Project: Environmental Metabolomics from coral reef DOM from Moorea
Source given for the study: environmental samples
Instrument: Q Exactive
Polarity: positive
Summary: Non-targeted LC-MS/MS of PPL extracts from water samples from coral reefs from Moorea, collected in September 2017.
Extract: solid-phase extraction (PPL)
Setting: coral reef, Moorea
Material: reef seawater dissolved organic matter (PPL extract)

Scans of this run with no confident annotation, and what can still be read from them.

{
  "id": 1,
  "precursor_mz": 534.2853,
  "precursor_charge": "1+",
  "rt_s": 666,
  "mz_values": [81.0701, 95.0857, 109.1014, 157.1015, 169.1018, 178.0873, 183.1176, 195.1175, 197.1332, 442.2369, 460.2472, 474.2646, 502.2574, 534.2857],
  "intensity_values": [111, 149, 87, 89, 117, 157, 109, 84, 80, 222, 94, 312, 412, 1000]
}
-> Precursor loses C2H4O2 to 474.2646. Tentative formulas, best first: C32H40NO6+, score 0.69. Assuming C32H40NO6+: main product ions: 502.2574 C31H36NO5+, 474.2646 C30H36NO4+, 460.2472 C29H34NO4+, 442.2369 C29H32NO3+, 197.1332 C15H17+, 195.1175 C15H15+, 183.1176 C14H15+, 169.1018 C13H13+, 157.1015 C12H13+, 109.1014 C8H13+, 95.0857 C7H11+, 81.0701 C6H9+.

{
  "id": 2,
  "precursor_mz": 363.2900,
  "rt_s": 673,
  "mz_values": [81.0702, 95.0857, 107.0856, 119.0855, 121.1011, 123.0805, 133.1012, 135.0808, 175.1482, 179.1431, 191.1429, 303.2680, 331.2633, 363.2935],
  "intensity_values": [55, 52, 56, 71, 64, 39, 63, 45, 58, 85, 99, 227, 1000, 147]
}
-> C23H39O3+; most likely C23H38O3 as [M+H]+. No structure assigned.
Peak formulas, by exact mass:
- 81.0702 C6H9+
- 95.0857 C7H11+
- 107.0856 C8H11+
- 119.0855 C9H11+
- 121.1011 C9H13+
- 133.1012 C10H13+
- 135.0808 C9H11O+
- 175.1482 C13H19+
- 179.1431 C12H19O+
- 191.1429 C13H19O+
- 303.2680 C21H35O+ (loss of C2H4O2)
- 331.2633 C22H35O2+ (loss of CH4O)
- 363.2935 C23H39O3+ (precursor)

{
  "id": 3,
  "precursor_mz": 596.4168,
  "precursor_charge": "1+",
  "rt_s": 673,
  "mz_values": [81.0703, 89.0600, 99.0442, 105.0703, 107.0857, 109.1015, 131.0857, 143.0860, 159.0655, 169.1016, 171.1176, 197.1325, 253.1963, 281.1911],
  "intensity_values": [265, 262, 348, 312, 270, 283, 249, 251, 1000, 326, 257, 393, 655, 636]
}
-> Best ion formula, uncertain: C33H58NO8+. This scan alone may not settle the call.
Peak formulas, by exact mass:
- 81.0703 C6H9+
- 99.0442 C5H7O2+
- 105.0703 C8H9+
- 107.0857 C8H11+
- 109.1015 C8H13+
- 131.0857 C10H11+
- 143.0860 C11H11+
- 159.0655 C7H11O4+
- 169.1016 C13H13+
- 171.1176 C13H15+
- 197.1325 C15H17+
- 281.1911 C20H25O+

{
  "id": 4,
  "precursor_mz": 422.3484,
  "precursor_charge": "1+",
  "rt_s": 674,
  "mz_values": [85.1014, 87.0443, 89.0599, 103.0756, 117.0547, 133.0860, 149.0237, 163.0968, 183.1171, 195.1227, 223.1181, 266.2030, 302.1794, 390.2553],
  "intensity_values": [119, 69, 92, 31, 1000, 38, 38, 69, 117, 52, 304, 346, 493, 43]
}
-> [M+NH4]+ of C22H44O6; a weak lead is methyl 2-[2-[2-(2-tridecoxyethoxy)ethoxy]ethoxy]acetate, CCCCCCCCCCCCCOCCOCCOCCOCC(=O)OC or something close to it.
Peak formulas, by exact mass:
- 85.1014 C6H13+
- 87.0443 C4H7O2+
- 117.0547 C5H9O3+
- 163.0968 C7H15O4+
- 183.1171 C14H15+
- 195.1227 C8H19O5+
- 223.1181 C9H19O6+
Chance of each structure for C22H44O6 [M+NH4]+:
- methyl 2-[2-[2-(2-tridecoxyethoxy)ethoxy]ethoxy]acetate, CCCCCCCCCCCCCOCCOCCOCCOCC(=O)OC (0.58)
- other (0.42)

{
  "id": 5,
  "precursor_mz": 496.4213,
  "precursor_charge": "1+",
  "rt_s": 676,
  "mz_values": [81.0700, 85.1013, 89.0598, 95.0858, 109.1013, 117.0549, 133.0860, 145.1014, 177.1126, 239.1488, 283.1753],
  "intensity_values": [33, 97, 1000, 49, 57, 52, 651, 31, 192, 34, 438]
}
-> C26H58NO7+; most likely C26H54O7 as [M+NH4]+. No structure assigned.
Peak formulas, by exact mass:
- 85.1013 C6H13+
- 95.0858 C7H11+
- 109.1013 C8H13+
- 117.0549 C5H9O3+
- 283.1753 C12H27O7+
Chance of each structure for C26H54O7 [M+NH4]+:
- 3,6,9,12,15,18-Hexaoxadotriacontan-1-ol, CCCCCCCCCCCCCCOCCOCCOCCOCCOCCOCCO (0.30)
- CCCCCCCCCCCCC(C)OCCOCCOCCOCCOCCOCCO (in silico) (0.07)
- other (0.63)

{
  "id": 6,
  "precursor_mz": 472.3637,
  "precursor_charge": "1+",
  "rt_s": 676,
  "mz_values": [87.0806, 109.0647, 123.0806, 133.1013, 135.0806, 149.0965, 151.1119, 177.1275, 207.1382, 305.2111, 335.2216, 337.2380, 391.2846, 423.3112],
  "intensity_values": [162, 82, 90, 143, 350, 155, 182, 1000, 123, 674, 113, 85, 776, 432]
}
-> Best ion formula, uncertain: C26H50NO6+.
Peak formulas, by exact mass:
- 87.0806 C5H11O+
- 109.0647 C7H9O+
- 123.0806 C8H11O+
- 133.1013 C10H13+
- 135.0806 C9H11O+
- 149.0965 C10H13O+
- 151.1119 C10H15O+
- 177.1275 C12H17O+
- 207.1382 C13H19O2+
- 391.2846 C24H39O4+ (loss of C2H11NO2)
- 423.3112 C25H43O5+ (loss of CH7NO)

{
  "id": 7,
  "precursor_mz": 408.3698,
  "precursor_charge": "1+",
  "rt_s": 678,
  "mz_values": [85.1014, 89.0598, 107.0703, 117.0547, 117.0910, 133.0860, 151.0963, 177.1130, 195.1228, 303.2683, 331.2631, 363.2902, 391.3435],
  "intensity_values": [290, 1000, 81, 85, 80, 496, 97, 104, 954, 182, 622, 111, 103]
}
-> Precursor loses NH3 to 391.3435. Small ions: 133.0860 C6H13O3+, 117.0910 C6H13O2+, 117.0547 C5H9O3+, 107.0703 C4H11O3+, 89.0598 C4H9O2+, 85.1014 C6H13+. Possible markers: 133.0860 (polyethylene glycol unit), 89.0598 (polyethylene glycol unit).

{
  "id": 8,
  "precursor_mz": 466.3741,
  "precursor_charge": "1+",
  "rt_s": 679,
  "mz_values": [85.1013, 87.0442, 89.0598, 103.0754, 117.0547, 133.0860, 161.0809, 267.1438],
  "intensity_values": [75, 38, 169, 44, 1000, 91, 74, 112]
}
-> [M+NH4]+ of C24H48O7; a weak lead is CCCCCCCCCCCCCOCCOCCOCCOCCOCC(=O)OC or something close to it. Class: Carboxylic acids and derivatives.
Peak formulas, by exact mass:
- 85.1013 C6H13+
- 103.0754 C5H11O2+
- 117.0547 C5H9O3+
- 161.0809 C7H13O4+
- 267.1438 C11H23O7+
Chance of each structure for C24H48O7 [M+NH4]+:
- CCCCCCCCCCCCCOCCOCCOCCOCCOCC(=O)OC (0.62)
- other (0.38)

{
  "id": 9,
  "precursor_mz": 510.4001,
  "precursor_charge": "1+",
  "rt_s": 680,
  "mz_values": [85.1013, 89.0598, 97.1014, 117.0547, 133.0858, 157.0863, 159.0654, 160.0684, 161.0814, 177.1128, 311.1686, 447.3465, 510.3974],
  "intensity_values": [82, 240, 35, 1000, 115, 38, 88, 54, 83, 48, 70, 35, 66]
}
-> [M+NH4]+ of C26H52O8; a weak lead is CCCCCCCCCCCCCOCCOCCOCCOCCOCCOCC(=O)OC or something close to it. Class: Carboxylic acids and derivatives.
Peak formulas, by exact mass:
- 85.1013 C6H13+
- 89.0598 C4H9O2+
- 117.0547 C5H9O3+
- 133.0858 C6H13O3+
- 159.0654 C7H11O4+
- 161.0814 C7H13O4+
- 177.1128 C8H17O4+
- 510.3974 C26H56NO8+ (precursor)
Chance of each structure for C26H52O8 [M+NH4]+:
- CCCCCCCCCCCCCOCCOCCOCCOCCOCCOCC(=O)OC (0.51)
- other (0.49)

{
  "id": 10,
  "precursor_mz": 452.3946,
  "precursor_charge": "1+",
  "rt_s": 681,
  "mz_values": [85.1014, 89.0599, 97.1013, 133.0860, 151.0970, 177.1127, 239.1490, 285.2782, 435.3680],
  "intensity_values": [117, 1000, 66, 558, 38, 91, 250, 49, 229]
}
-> [M+NH4]+ of C24H50O6; probably CCCCCCCCCCCCCCOCCOCCOCCOCCOCCO or a near isomer. Class: Organooxygen compounds.
Peak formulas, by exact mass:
- 85.1014 C6H13+
- 97.1013 C7H13+
- 239.1490 C10H23O6+
- 435.3680 C24H51O6+ (loss of NH3)
Chance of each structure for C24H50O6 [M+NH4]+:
- CCCCCCCCCCCCCCOCCOCCOCCOCCOCCO (0.72)
- other (0.28)

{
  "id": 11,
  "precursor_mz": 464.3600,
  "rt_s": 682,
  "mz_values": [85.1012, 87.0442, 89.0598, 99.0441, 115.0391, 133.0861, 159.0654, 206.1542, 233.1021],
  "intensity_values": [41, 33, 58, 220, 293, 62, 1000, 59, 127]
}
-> C24H50NO7+; most likely C24H46O7 as [M+NH4]+. No structure assigned.
Peak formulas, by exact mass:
- 85.1012 C6H13+
- 99.0441 C5H7O2+
- 115.0391 C5H7O3+
- 159.0654 C7H11O4+
- 206.1542 C13H20NO+
- 233.1021 C10H17O6+

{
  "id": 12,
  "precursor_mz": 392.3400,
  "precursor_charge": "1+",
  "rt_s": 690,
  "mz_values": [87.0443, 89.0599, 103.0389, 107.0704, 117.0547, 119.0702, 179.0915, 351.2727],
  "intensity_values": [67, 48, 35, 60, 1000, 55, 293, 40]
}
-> Small ions: 119.0702 C5H11O3+, 117.0547 C5H9O3+, 107.0704 C4H11O3+, 87.0443 C4H7O2+.

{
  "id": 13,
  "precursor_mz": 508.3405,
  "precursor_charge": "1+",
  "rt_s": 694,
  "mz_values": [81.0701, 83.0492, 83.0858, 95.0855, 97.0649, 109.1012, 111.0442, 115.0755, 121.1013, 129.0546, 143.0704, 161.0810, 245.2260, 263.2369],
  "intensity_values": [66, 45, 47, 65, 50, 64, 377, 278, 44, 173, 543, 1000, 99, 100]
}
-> Small ions: 161.0810 C7H13O4+, 143.0704 C7H11O3+, 129.0546 C6H9O3+, 115.0755 C6H11O2+, 111.0442 C6H7O2+, 109.1012 C8H13+, 95.0855 C7H11+, 81.0701 C6H9+. Tentative formulas, best first: C25H51NO7P+, score 0.36; C32H46NO4+, score 0.22.

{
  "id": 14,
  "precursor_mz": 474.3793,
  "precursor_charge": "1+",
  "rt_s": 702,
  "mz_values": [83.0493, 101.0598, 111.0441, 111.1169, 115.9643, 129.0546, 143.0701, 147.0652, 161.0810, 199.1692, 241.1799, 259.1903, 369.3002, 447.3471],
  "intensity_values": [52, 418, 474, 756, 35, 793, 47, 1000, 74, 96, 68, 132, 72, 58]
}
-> C26H52NO6+; most likely C26H48O6 as [M+NH4]+. No structure assigned. Class: Fatty Acyls.
Peak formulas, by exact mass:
- 83.0493 C5H7O+
- 101.0598 C5H9O2+
- 111.0441 C6H7O2+
- 111.1169 C8H15+
- 129.0546 C6H9O3+
- 143.0701 C7H11O3+
- 147.0652 C6H11O4+
- 161.0810 C7H13O4+
- 199.1692 C12H23O2+
- 241.1799 C14H25O3+
- 259.1903 C14H27O4+
- 369.3002 C22H41O4+

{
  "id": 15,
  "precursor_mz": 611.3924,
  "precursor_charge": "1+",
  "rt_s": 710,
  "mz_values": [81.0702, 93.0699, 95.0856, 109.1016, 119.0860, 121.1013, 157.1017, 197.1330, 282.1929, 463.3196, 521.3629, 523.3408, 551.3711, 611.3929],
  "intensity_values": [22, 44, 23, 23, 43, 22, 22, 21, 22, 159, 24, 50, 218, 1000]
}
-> Best ion formula, uncertain: C35H56NaO7+.
Peak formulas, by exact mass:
- 81.0702 C6H9+
- 93.0699 C7H9+
- 95.0856 C7H11+
- 109.1016 C8H13+
- 119.0860 C9H11+
- 121.1013 C9H13+
- 157.1017 C12H13+
- 197.1330 C15H17+
- 463.3196 C29H44NaO3+
- 521.3629 C34H49O4+ (loss of CH7NaO3)
- 551.3711 C33H52NaO5+ (loss of C2H4O2)
- 611.3929 C35H56NaO7+ (precursor)
